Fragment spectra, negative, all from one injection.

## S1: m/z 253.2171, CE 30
59.3204 89
60.1845 85
127.3148 92
209.1546 511 C13H21O2- (C3H8 lost)
253.2173 999 C16H29O2- precursor
ID: Ion formula C16H29O2-; adduct and structure open. This scan alone may not settle the call. Confidence 0.98. The spectrum may be mixed. Elutes at 3.4 min.

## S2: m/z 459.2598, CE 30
59.0139 999 C2H3O2-
101.9788 264
160.1107 284
269.1016 242
ID: Tentative composition C23H39O9-. This scan alone may not settle the call. Confidence 0.83. The spectrum may be mixed. Elutes at 3.4 min.

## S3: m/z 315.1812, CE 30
59.0139 999 C2H3O2-
87.0086 341 C3H3O3-
127.1667 145
220.8439 140
223.8871 151
297.2421 177
315.1843 343 C16H27O6- precursor
ID: Tentative composition C16H27O6-. Confidence 0.65. The spectrum may be mixed. Elutes at 3.4 min.

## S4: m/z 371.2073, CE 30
59.0139 999 C2H3O2-
75.9524 219
116.9042 232
143.0727 243
337.2719 299
ID: Tentative composition C19H31O7-. Confidence 0.85. The spectrum may be mixed. Elutes at 3.4 min.

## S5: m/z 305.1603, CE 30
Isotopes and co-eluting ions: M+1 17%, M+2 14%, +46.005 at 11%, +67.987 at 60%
59.0139 999 C2H3O2-
92.0334 206
97.0660 333 C6H9O-
113.0604 313 C6H9O2- (C8H16O5 lost)
136.1399 195
141.0173 245
263.7652 234
ID: Ion formula C14H25O7-; adduct and structure open. This scan alone may not settle the call. Confidence 0.95. Elutes at 3.4 min.

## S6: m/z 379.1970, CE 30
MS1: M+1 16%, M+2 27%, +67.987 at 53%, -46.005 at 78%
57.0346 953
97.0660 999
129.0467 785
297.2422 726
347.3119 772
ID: Tentative composition C17H31O9-. Some main peaks are unassigned, so the spectrum may be mixed. Elutes at 3.4 min.

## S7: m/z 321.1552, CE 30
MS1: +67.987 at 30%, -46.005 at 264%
59.0139 999 C2H3O2-
59.0782 223
114.1260 251
134.3177 275
181.3193 239
ID: Ion formula C14H25O8-; adduct and structure open. Confidence 0.91. Elutes at 3.4 min.

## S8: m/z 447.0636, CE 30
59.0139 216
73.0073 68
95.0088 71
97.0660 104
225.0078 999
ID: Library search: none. No formula scored well. The spectrum may be mixed. Elutes at 3.4 min.

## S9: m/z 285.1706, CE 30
57.0347 447 C3H5O-
59.0138 999 C2H3O2-
87.0090 453 C3H3O3- (C12H22O2 lost)
174.9922 348
202.7810 359
239.2389 357
267.1970 576
285.1732 601 C15H25O5- precursor
ID: Tentative composition C15H25O5-. This scan alone may not settle the call. Confidence 0.71. The spectrum may be mixed. Elutes at 3.4 min.

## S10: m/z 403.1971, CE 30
51.4363 161
59.0138 999 C2H3O2-
62.4111 172
74.5303 203
87.0089 321 C3H3O3-
113.7733 167
153.2235 180
189.4996 170
ID: Ion formula C19H31O9-; adduct and structure open. This scan alone may not settle the call. Confidence 0.94. The spectrum may be mixed. Elutes at 3.4 min.

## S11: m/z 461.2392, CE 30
57.0344 268 C3H5O-
59.0138 999 C2H3O2-
97.0661 266 C6H9O-
99.0455 179 C5H7O2-
113.0612 178 C6H9O2-
119.8341 144
157.9357 143
180.8860 141
346.7162 157
369.7942 155
ID: Tentative composition C22H37O10-. Confidence 0.81. The spectrum may be mixed. Elutes at 3.4 min.

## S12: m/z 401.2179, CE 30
59.0137 999 C2H3O2-
135.0398 230
172.2077 187
198.8647 181
264.8133 180
ID: Tentative composition C20H33O8-. Confidence 0.89. The spectrum may be mixed. Elutes at 3.4 min.

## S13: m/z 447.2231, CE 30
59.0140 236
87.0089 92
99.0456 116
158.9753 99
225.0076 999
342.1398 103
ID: Tentative composition C21H35O10-. This scan alone may not settle the call. Some main peaks are unassigned, so the spectrum may be mixed. The spectrum may be mixed. Elutes at 3.4 min.

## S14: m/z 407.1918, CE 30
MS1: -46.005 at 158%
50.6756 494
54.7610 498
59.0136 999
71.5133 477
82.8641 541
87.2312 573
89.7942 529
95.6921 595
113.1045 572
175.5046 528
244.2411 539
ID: Tentative composition C18H31O10-. Some main peaks are unassigned, so the spectrum may be mixed. Elutes at 3.4 min.

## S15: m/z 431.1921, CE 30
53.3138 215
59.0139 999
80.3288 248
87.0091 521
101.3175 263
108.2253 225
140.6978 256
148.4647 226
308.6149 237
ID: Ion formula C20H31O10-; adduct and structure open. This scan alone may not settle the call. Some main peaks are unassigned, so the spectrum may be mixed. The spectrum may be mixed. Elutes at 3.4 min.

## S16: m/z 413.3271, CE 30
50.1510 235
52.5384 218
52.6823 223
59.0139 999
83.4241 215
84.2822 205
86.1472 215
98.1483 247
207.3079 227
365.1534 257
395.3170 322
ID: Ion formula C24H45O5-; adduct and structure open. Some main peaks are unassigned, so the spectrum may be mixed. The spectrum may be mixed. Elutes at 3.4 min.

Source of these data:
Acquired on: Thermo Orbitrap ID-X Tribrid
Study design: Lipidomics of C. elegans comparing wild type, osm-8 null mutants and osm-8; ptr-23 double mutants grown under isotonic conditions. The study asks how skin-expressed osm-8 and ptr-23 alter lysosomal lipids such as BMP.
Method: negative mode lipidomics, C18
Run type: pooled QC
Run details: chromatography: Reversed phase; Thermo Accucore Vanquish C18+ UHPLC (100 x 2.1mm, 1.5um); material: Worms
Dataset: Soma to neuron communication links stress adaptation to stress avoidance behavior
